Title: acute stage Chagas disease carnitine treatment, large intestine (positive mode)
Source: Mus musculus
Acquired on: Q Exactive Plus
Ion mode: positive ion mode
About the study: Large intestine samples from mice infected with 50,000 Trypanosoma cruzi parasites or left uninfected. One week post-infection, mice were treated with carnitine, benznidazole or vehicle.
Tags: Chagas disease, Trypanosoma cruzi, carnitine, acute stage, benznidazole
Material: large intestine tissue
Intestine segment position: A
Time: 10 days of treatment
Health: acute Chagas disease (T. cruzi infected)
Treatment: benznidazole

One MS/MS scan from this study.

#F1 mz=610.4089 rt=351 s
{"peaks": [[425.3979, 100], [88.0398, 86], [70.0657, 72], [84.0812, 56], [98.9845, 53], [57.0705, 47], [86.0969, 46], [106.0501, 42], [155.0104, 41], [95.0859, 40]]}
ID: A weak lead: LPS 24:0, C30H60NO9P, [M+H]+. A better scan would help confirm this.
Annotated peaks: 57.0705: C4H9+; 70.0657: C4H8N+; 84.0812: C5H10N+; 86.0969: C5H12N+; 88.0398: C3H6NO2+; 95.0859: C7H11+; 98.9845: H4O4P+; 106.0501: C3H8NO3+; 155.0104: C3H8O5P+; 425.3979: C27H53O3+
